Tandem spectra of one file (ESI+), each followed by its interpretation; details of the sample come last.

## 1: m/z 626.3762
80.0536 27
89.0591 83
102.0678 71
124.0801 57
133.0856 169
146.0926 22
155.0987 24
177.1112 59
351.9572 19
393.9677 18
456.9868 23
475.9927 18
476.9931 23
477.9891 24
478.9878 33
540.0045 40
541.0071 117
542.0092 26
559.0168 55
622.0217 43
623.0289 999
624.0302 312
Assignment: Low-mass fragments fit 89.0591 C4H9O2+. It comes off at 4.0 min.

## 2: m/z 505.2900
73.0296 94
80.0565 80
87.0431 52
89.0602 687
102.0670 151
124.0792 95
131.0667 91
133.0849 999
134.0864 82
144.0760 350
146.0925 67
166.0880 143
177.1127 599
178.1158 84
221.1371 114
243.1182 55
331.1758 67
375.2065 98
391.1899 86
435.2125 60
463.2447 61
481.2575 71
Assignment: Low-mass fragments fit 89.0602 C4H9O2+, 87.0431 C4H7O2+. Possible markers: 89.0602 (polyethylene glycol unit). It comes off at 3.8 min.

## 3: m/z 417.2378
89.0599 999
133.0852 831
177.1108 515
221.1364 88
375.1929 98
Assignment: Low-mass fragments fit 89.0599 C4H9O2+. Possible markers: 89.0599 (polyethylene glycol unit). Candidate ion formulas, none certain: C21H38O6P+ 0.66. If right, neutral C21H37O6P, [M+H]+. It comes off at 3.6 min.

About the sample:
Source: Homo sapiens
Acquired on: impact
Clinical group: inflammatory bowel disease
Material: intestinal biopsy
Keywords: IBD, Biopsy, GNPS, metabolomics
